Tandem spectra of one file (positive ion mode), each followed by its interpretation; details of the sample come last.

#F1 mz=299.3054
183.1187 [28] 185.1322 [28] 197.1321 [55] 198.1341 [42] 211.1496 [114] 211.2073 [55] 253.1972 [199] 255.2113 [23] 268.2633 [999] [C17H34NO+ loss of CH5N] 269.2678 [199] 270.2653 [47] 282.2780 [85] [C18H36NO+ loss of NH3]
ID: C18H39N2O+; most likely C18H38N2O as [M+H]+. No structure assigned. A better scan would help confirm this. Retention time: 357 s.

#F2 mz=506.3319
179.0686 [62] 193.1217 [69] [C12H17O2+] 193.2348 [68] 204.0579 [77] 211.1326 [999] [C12H19O3+] 212.1376 [187] 221.0782 [105] 229.1404 [408] 243.1779 [56] 265.1754 [59] 283.1005 [56] 284.9812 [55] 287.1941 [83] 301.1291 [57] 303.1234 [64] 319.0559 [99] 324.9726 [56] 333.0704 [47] 339.1899 [76] 351.2222 [53] 374.4527 [75] 400.2225 [48] 409.2592 [47] [C23H37O6+ loss of C2H11NO3] 426.1585 [51] 433.9547 [53] 453.0836 [53] 461.2233 [48] 463.1022 [53]
ID: Ion formula probably C25H48NO9+. Retention time: 374 s.

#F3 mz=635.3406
184.1725 [68] 195.1136 [71] [C10H15N2O2+] 209.9890 [84] 211.1518 [177] 217.1176 [299] [C9H17N2O4+] 217.1931 [80] 263.9227 [77] 269.0795 [59] 272.0181 [74] 296.1571 [125] [C9H22N5O6+] 309.0496 [63] [C16H9N2O5+] 314.1695 [999] 315.1744 [274] 327.7299 [62] 330.9758 [81] 373.2232 [57] 402.8557 [75] 410.8816 [97] 419.2188 [65] [C22H31N2O6+] 427.2570 [64] 431.0512 [64] 433.1309 [57] 435.0713 [68] 464.2236 [59] 527.2184 [66] 582.1059 [61] 599.3911 [175] 627.0944 [59]
ID: C30H47N6O9+; most likely C30H46N6O9 as [M+H]+. No structure assigned. A better scan would help confirm this. Retention time: 185 s.
Ranked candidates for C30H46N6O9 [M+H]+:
- CC(C)CC(NC(=O)C1CCCN1C(=O)C1CCC(=O)N1)C(=O)N1CCCC1C(=O)N1CCCC1C(=O)NC(C(=O)O)C(C)O (in silico), p=11%
- something else, p=89%

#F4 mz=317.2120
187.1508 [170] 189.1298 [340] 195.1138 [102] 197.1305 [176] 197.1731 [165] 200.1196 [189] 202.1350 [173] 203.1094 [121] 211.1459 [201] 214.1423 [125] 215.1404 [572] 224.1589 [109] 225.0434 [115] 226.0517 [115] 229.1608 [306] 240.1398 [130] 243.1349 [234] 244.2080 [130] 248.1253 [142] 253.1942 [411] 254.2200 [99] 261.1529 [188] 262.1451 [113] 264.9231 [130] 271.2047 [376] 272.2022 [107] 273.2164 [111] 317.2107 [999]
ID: Ion formula probably C20H29O3+. Some main peaks are unassigned, so the spectrum may be mixed. Retention time: 369 s.

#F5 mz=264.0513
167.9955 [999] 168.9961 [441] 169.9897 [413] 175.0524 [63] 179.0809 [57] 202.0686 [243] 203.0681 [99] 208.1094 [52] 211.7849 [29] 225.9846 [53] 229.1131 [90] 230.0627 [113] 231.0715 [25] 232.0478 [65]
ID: Ion formula probably C13H14NOS2+. A better scan would help confirm this. Some main peaks are unassigned, so the spectrum may be mixed. Retention time: 357 s.

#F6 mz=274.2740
171.1053 [23] 187.1001 [23] 213.2382 [27] 230.2468 [58] [C14H32NO+ loss of C2H4O] 239.2674 [18] 241.2264 [22] 246.1418 [19] 256.2639 [238] [C16H34NO+ loss of H2O] 257.2597 [44] 272.2388 [13] 274.2732 [999] [precursor]
ID: Composition C16H36NO2+; not identified further. A better scan would help confirm this. Retention time: 319 s.
Ranked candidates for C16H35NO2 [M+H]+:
- Lauryldiethanolamine, CCCCCCCCCCCCN(CCO)CCO, p=11%
- something else, p=89%

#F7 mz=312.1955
165.9672 [61] 171.0809 [38] 173.0941 [52] 184.0847 [50] 185.0971 [37] 186.0997 [35] 191.1019 [44] 194.0196 [29] 195.0811 [247] [C14H11O+ loss of C6H15NO] 196.0863 [48] 198.0653 [33] 208.0904 [28] 211.0195 [46] 213.0906 [999] [C14H13O2+ loss of C6H13N] 214.0955 [117] 215.1036 [31] 216.0841 [58] 229.0368 [34] 229.2407 [35] 234.1274 [32] 254.2125 [40] 255.9991 [56] 260.0434 [32] 292.2004 [80] 294.1778 [37]
ID: Ion formula probably C20H26NO2+. A better scan would help confirm this. Retention time: 236 s.

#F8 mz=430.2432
187.1594 [52] 203.0558 [54] 216.1230 [999] [C10H18NO4+] 217.1276 [170] 241.1913 [43] 242.1354 [104] 257.8976 [102] 260.8927 [63] 261.0994 [67] 264.1648 [37] 266.9560 [37] 274.9868 [74] 278.9818 [44] 286.1187 [97] 287.0957 [74] 295.2263 [44] [C18H31O3+ loss of C3H5NO5] 300.9887 [81] 306.9064 [75] 306.9440 [62] 307.0611 [41] 316.9863 [102] 321.1668 [78] 331.0577 [75] 334.0474 [77] 336.1958 [44] 355.0587 [63] 374.8448 [50] 405.0364 [51]
ID: Tentatively COC(=O)CCC(=O)OCCN1C(C)(C)CC(OC(=O)CCC(=O)OC)CC1(C)C (C21H35NO8, [M+H]+). Likely class: Carboxylic acids and derivatives. A better scan would help confirm this. Retention time: 199 s.
Ranked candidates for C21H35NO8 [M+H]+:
- COC(=O)CCC(=O)OCCN1C(C)(C)CC(OC(=O)CCC(=O)OC)CC1(C)C, p=61%
- something else, p=39%

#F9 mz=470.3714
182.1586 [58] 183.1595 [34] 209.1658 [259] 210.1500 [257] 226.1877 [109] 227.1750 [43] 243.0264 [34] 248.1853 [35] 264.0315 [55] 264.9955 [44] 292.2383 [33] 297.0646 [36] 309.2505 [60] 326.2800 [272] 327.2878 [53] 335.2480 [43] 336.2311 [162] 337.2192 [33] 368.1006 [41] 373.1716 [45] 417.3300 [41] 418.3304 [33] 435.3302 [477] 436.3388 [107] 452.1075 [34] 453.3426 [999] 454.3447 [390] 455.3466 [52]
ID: Ion formula probably C24H48N5O4+. A better scan would help confirm this. Retention time: 199 s.

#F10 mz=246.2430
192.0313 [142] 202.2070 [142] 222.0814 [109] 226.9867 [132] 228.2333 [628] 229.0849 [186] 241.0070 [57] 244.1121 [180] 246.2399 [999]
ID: Ion formula probably C14H32NO2+. A better scan would help confirm this. Retention time: 274 s.

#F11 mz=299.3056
187.1473 [22] 197.1317 [36] 198.1350 [37] 211.1488 [51] 223.1143 [38] 226.1007 [23] 240.2348 [28] 253.1945 [99] 260.8852 [22] 268.2630 [999] [C17H34NO+ loss of CH5N] 269.2637 [178] 282.2781 [130] [C18H36NO+ loss of NH3] 283.2855 [67] 291.0864 [24]
ID: C18H39N2O+; most likely C18H38N2O as [M+H]+. No structure assigned. A better scan would help confirm this. Retention time: 358 s.

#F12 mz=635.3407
212.1463 [58] 213.1239 [75] [C10H17N2O3+] 216.1249 [54] [C11H14N5+] 217.1186 [265] 218.1241 [118] 229.0375 [61] 279.1276 [54] 295.1786 [101] 296.1591 [111] 298.1902 [64] [C18H24N3O+] 314.1718 [999] [C14H24N3O5+] 315.1732 [271] 357.0037 [61] 374.1007 [93] 384.9699 [72] 388.9326 [58] 391.2296 [67] [C15H31N6O6+] 412.0202 [56] 439.2300 [62] [C19H31N6O6+ loss of C11H16O3] 489.4792 [56] 501.8287 [68] 506.6582 [83] 516.8136 [54] 537.1362 [72] 540.9782 [57] 595.1678 [64] 599.3856 [134] 600.4146 [82]
ID: C30H47N6O9+; most likely C30H46N6O9 as [M+H]+. No structure assigned. A better scan would help confirm this. Retention time: 186 s.
Ranked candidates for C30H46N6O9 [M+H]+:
- CC(C)CC(NC(=O)C1CCCN1C(=O)C1CCC(=O)N1)C(=O)N1CCCC1C(=O)N1CCCC1C(=O)NC(C(=O)O)C(C)O (in silico), p=11%
- something else, p=89%

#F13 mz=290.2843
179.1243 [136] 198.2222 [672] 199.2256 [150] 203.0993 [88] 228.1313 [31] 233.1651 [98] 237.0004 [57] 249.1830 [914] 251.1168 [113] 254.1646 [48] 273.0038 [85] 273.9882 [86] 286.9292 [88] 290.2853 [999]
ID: Ion formula probably C20H36N+. Retention time: 381 s.

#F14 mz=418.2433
173.0815 [680] [C8H13O4+] 175.0875 [95] 203.0244 [47] 211.1338 [171] 241.1512 [66] 255.0310 [70] 255.1590 [472] [C14H23O4+ loss of C6H13NO4] 256.1598 [103] 263.0363 [66] 273.1769 [282] 274.1744 [50] 275.1295 [41] 276.9041 [59] 277.2061 [62] 287.1587 [54] 294.1968 [36] 301.1580 [41] 317.1405 [74] 319.1168 [42] 321.0133 [70] 338.9498 [38] 339.0844 [45] 340.3133 [35] 373.3117 [34] 385.1808 [46] 401.2175 [999] [C20H33O8+ loss of NH3] 402.2177 [204] 403.2184 [42]
ID: Ion formula probably C20H36NO8+. A better scan would help confirm this. Retention time: 352 s.

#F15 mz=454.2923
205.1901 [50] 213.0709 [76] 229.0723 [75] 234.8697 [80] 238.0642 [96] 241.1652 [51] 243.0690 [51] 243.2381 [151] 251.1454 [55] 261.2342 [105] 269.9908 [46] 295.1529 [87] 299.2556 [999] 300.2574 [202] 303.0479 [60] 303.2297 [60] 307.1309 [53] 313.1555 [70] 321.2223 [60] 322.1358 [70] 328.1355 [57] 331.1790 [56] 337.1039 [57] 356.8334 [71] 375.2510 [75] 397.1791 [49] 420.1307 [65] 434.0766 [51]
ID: Ion formula probably C21H45NO7P+. Retention time: 364 s.

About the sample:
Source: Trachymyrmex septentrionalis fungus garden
Acquired on: maXis
Study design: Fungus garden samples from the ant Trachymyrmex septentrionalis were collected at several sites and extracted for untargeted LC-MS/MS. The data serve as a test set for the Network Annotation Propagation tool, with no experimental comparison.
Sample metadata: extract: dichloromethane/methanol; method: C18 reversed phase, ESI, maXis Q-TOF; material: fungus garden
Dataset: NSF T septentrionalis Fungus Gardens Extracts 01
